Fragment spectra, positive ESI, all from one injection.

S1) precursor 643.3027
Peak: 333.146, Intensity: 100; Peak: 227.200, Intensity: 71 C14H27O2+; Peak: 561.393, Intensity: 22; Peak: 623.427, Intensity: 21; Peak: 334.149, Intensity: 19; Peak: 641.406, Intensity: 19; Peak: 337.105, Intensity: 17; Peak: 133.084, Intensity: 15; Peak: 628.435, Intensity: 15; Peak: 266.183, Intensity: 15; Peak: 186.040, Intensity: 14; Peak: 89.061, Intensity: 14; Peak: 335.195, Intensity: 14 C21H28NaO2+; Peak: 315.264, Intensity: 14
ID: [2M+Na]+ of C20H22O3; best candidate, uncertain: Avobenzone, COc1ccc(C(=O)CC(=O)c2ccc(C(C)(C)C)cc2)cc1. This ion alone may not settle the call. Retention 6.2 min.

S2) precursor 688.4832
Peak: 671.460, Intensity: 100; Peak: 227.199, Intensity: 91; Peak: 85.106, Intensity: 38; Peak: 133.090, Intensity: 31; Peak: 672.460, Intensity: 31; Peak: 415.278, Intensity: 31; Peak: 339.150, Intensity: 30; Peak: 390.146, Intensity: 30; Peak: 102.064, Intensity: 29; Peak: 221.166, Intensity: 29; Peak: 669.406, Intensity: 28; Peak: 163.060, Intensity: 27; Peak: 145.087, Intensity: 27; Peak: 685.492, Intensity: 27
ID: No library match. No formula scored well. Neutral losses: NH3 to 671.460. Retention 6.2 min.

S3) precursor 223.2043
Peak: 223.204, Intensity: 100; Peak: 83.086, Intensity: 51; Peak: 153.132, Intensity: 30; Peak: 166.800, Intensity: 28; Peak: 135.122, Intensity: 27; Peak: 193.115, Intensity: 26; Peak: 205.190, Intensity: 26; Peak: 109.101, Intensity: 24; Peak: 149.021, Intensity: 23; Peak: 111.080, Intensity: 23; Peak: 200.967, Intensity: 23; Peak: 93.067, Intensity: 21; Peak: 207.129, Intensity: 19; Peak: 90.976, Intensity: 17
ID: Tentative composition C15H27O+. This ion alone may not settle the call. Retention 7.0 min.

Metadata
Organism or sample type: Homo sapiens
Acquired on: maXis
Sample metadata: treatment: common beauty products applied; time: week 5.5; material: skin swab, Face; method: C18 positive ESI, maXis Q-TOF; clinical group: healthy
Dataset: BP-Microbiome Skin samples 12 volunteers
